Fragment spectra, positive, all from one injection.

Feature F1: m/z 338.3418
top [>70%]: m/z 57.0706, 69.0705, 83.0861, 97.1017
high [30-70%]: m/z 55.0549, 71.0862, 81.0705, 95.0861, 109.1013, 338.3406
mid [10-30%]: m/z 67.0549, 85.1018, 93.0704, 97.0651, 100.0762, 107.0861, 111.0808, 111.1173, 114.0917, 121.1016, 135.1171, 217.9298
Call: C22H44NO+; most likely C22H43NO as [M+H]+. No structure assigned. Class: Fatty Acyls. Estimated probability 0.92. Observed at 6.5 min.
Assigned peaks: m/z 338.3406 C22H44NO+ precursor | m/z 135.1171 C10H15+ | m/z 121.1016 C9H13+ | m/z 114.0917 C6H12NO+ | m/z 111.1173 C8H15+ | m/z 111.0808 C7H11O+ | m/z 109.1013 C8H13+ | m/z 107.0861 C8H11+ | m/z 100.0762 C5H10NO+ | m/z 97.1017 C7H13+ | m/z 97.0651 C6H9O+ | m/z 95.0861 C7H11+ | m/z 93.0704 C7H9+ | m/z 85.1018 C6H13+ | m/z 83.0861 C6H11+ | m/z 81.0705 C6H9+ | m/z 71.0862 C5H11+ | m/z 69.0705 C5H9+ | m/z 67.0549 C5H7+ | m/z 57.0706 C4H9+ | m/z 55.0549 C4H7+

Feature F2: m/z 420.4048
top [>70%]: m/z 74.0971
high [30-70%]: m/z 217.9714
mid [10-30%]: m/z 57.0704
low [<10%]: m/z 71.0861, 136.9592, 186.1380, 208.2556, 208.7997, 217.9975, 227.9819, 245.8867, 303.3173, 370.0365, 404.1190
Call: By mass alone: 74.0971 C4H12N+, 71.0861 C5H11+, 57.0704 C4H9+. Observed at 6.2 min.

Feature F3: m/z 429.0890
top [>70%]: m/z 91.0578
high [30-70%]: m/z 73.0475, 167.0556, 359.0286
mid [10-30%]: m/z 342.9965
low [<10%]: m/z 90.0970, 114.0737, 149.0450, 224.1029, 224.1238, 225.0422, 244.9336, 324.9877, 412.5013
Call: Likely siloxane background ion. Estimated probability 0.95. Observed at 6.3 min.

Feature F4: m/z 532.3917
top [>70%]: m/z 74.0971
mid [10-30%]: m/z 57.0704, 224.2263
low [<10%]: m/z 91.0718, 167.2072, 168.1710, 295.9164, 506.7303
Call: Composition C32H55NO3P+; not identified further. Class: Benzene and substituted derivatives. This scan alone may not settle the call. Estimated probability 0.90. Observed at 6.5 min.
Assigned peaks: m/z 57.0704 C4H9+

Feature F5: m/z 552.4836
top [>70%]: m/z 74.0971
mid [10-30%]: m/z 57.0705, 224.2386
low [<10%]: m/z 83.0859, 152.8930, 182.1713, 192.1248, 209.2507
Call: Tentative composition C30H66NO7+. This spectrum alone may not be enough to confirm it. Estimated probability 0.57. Observed at 6.1 min.
Assigned peaks: m/z 224.2386 C15H30N+ | m/z 83.0859 C6H11+ | m/z 57.0705 C4H9+

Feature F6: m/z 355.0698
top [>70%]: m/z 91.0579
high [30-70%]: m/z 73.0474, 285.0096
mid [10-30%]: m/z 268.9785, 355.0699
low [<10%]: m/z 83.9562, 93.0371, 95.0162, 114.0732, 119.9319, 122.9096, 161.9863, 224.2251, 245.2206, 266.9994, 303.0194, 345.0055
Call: Likely siloxane background ion. Estimated probability 0.95. Observed at 6.4 min.

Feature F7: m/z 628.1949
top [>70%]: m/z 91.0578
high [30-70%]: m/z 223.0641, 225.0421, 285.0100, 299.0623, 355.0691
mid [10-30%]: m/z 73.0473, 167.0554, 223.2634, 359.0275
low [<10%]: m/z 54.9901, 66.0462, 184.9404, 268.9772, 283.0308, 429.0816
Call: Likely siloxane background ion. Estimated probability 0.95. Observed at 6.4 min.

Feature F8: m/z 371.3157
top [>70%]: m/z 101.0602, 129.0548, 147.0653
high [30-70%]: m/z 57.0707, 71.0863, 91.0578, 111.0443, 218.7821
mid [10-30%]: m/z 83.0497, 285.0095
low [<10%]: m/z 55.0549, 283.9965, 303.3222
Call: Likely Di(2-ethylhexyl) adipate, CCCCC(CC)COC(=O)CCCCC(=O)OCC(CC)CCCC (C22H42O4, [M+H]+). Class: Fatty Acyls. Estimated probability 0.87. Observed at 6.5 min.
Assigned peaks: m/z 147.0653 C6H11O4+ | m/z 129.0548 C6H9O3+ | m/z 111.0443 C6H7O2+ | m/z 101.0602 C5H9O2+ | m/z 83.0497 C5H7O+ | m/z 71.0863 C5H11+ | m/z 57.0707 C4H9+ | m/z 55.0549 C4H7+
Ranked candidates for C22H42O4 [M+H]+: Di(2-ethylhexyl) adipate, CCCCC(CC)COC(=O)CCCCC(=O)OCC(CC)CCCC: 87% | none of these: 13%

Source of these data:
Instrument: Q Exactive HF
Study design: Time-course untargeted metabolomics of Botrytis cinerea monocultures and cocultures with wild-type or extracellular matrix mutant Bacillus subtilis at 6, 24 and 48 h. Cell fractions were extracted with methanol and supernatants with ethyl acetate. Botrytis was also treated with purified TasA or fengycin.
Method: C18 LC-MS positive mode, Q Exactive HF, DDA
Run type: blank
Project: Botrytis-Bacillus - Interaction
